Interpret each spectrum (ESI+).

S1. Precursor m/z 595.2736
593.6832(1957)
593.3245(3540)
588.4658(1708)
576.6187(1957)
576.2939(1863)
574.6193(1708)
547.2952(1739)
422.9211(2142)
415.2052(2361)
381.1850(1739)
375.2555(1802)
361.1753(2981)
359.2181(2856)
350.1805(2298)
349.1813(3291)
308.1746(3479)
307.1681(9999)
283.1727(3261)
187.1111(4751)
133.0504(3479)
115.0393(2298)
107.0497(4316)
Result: Precursor loses C6H12O6 to 415.2052. Small ions: 115.0393 C5H7O3+, 107.0497 C7H7O+. Formula: undetermined. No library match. Retention time: 3.7 min.

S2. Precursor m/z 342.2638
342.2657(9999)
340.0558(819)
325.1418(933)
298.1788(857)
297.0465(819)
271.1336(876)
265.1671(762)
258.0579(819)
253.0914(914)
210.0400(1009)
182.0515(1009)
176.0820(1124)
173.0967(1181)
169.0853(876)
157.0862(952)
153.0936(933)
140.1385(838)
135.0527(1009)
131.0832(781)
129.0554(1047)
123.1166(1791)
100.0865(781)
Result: Small ions: 129.0554 C6H9O3+, 123.1166 C9H15+. Formula: undetermined. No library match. Retention time: 3.7 min.

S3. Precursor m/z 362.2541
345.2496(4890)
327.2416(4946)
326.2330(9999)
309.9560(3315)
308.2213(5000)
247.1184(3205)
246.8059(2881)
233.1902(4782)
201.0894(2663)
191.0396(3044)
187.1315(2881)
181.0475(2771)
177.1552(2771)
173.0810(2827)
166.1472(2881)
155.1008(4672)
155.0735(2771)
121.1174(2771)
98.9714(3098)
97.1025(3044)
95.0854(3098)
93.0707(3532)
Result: Candidate ion formulas, none certain: C18H36NO6+ 0.67. If right, neutral C18H35NO6, [M+H]+. Assuming C18H36NO6+: peaks explained: 326.2330 C18H32NO4+, 308.2213 C18H30NO3+, 247.1184 C11H19O6+, 233.1902 C16H25O+, 187.1315 C10H19O3+, 173.0810 C8H13O4+, 95.0854 C7H11+, 93.0707 C7H9+. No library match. Retention time: 3.4 min.

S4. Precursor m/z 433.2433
433.2487(2381)
431.2694(895)
431.2337(1064)
431.1977(1131)
416.2364(2145)
415.2302(3784) (C21H35O8+ loss of H2O)
397.2236(1385) (C21H33O7+ loss of 2 H2O)
377.2032(895)
365.2553(895)
345.2283(1098) (C18H33O6+ loss of C3H4O3)
293.1433(895)
246.1424(2331)
245.1390(9999) (C12H21O5+)
231.1339(861)
228.1301(1537)
227.1281(5693) (C12H19O4+)
223.1311(997)
217.0793(1418)
189.1116(1959) (C9H17O4+)
171.1013(2854) (C9H15O3+)
157.9348(963)
125.0977(878)
Result: Ion formula probably C21H37O9+. Retention time: 4.4 min.

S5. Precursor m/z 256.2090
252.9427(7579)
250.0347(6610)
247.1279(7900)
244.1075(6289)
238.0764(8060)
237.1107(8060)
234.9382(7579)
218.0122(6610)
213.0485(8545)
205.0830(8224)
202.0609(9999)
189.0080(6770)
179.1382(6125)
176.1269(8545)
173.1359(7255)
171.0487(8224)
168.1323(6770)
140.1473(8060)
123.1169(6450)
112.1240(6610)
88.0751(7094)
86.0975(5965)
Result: Small ions: 123.1169 C9H15+, 86.0975 C5H12N+. Commonly read as 86.0975 (leucine or isoleucine immonium), though other structures fit. Formula: undetermined. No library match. Retention time: 3.8 min.

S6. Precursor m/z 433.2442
431.4139(947)
416.2427(1439) (C21H36O8+•)
415.2327(2632) (C21H35O8+ loss of H2O)
415.1872(928)
397.2251(1307)
386.1162(985)
327.1314(1117)
321.1708(1023) (C18H25O5+)
320.1437(1553)
305.1877(966)
247.1450(947)
246.2717(1042)
246.1392(1515)
245.1682(928)
245.1383(9999) (C12H21O5+)
241.1518(985)
228.1366(1515)
227.1279(3845) (C12H19O4+)
189.1126(1155) (C9H17O4+)
171.0993(4621)
138.0993(928)
125.0969(1780) (C8H13O+)
Result: Ion formula probably C21H37O9+. Retention time: 4.4 min.

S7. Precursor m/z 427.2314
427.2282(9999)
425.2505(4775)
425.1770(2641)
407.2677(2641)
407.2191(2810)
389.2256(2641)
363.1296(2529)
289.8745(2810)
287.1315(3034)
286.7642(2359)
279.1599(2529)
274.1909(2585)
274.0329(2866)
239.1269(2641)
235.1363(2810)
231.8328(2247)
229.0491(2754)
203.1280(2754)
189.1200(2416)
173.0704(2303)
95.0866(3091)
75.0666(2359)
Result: Ion formula probably C21H34F2NaO5+. Another ion of the same compound would help confirm this. Some main peaks are unassigned, so the spectrum may be mixed. Retention time: 4.3 min.

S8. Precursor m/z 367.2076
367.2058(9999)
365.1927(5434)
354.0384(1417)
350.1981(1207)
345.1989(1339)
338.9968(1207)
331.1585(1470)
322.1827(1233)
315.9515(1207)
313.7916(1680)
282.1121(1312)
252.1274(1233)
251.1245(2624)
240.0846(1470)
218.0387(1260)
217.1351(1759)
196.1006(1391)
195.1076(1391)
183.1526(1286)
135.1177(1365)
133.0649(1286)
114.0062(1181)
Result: Precursor loses CH3NO to 322.1827. Small ions: 135.1177 C10H15+. Formula: undetermined. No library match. Retention time: 3.5 min.

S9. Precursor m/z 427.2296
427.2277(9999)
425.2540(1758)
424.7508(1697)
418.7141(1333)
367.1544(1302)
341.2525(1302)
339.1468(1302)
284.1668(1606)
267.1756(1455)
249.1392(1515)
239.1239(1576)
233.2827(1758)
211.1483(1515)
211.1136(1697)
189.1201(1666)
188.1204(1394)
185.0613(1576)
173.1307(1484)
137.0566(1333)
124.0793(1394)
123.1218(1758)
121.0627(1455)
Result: Ion formula probably C21H34F2NaO5+. Another ion of the same compound would help confirm this. Retention time: 4.3 min.

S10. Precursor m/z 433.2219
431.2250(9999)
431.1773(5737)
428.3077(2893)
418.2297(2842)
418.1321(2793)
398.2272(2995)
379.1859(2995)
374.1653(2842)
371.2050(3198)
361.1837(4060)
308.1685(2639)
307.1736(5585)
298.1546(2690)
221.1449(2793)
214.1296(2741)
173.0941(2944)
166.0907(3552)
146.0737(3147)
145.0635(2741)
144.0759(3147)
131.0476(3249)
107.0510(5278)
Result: Precursor loses 3 H2O to 379.1859. Small ions: 144.0759 C5H10N3O2+. Formula: undetermined. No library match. Retention time: 3.8 min.

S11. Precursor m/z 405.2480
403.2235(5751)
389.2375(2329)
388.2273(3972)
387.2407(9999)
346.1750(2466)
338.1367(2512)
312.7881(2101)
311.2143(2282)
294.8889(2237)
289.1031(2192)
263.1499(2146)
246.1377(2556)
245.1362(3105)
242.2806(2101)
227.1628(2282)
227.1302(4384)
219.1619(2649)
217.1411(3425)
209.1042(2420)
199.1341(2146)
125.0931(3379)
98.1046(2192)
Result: Ion formula probably C21H35F2O5+. A better scan would help confirm this. Some main peaks are unassigned, so the spectrum may be mixed. Retention time: 4.3 min.

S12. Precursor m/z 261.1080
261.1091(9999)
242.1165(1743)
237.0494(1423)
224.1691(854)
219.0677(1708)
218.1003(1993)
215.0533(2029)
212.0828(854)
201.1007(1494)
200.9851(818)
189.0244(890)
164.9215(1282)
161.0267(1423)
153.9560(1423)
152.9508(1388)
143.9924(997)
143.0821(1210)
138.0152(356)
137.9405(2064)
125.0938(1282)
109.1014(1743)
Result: Precursor loses HNCO to 218.1003. Small ions: 109.1014 C8H13+. Formula: undetermined. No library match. Retention time: 4.1 min.

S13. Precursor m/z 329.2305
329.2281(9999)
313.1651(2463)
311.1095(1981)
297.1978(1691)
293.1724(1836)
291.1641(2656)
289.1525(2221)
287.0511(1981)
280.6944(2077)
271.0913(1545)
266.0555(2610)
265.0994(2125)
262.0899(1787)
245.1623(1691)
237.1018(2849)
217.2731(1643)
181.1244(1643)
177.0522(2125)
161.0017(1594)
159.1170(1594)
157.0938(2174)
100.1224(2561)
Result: Small ions: 159.1170 C12H15+. Formula: undetermined. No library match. Retention time: 3.7 min.

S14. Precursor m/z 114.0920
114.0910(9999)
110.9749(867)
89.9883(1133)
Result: Ion formula probably C6H12NO+. A better scan would help confirm this. Retention time: 3.8 min.

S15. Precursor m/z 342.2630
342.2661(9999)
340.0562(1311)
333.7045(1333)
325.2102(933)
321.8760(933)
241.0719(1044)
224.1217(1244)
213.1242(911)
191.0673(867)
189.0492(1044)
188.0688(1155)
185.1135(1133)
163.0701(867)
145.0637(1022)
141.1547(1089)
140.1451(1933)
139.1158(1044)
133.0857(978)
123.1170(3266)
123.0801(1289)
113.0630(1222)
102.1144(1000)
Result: Small ions: 123.1170 C9H15+. Formula: undetermined. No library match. Retention time: 3.7 min.

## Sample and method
Organism: Homo sapiens
MS platform: maXis
Study design: Skin molecules were sampled by swabbing the hands of volunteers and their mobile phones to test whether traces of a person can be detected on objects. Runs cover several hand samples per volunteer plus one phone sample.
Material: hand skin swab
Method: C18 reverse phase, ESI positive, maXis
Extract: ethanol-water (1:1)
Clinical group: healthy
Project: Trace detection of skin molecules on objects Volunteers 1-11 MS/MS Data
Tags: proteomics
MassIVE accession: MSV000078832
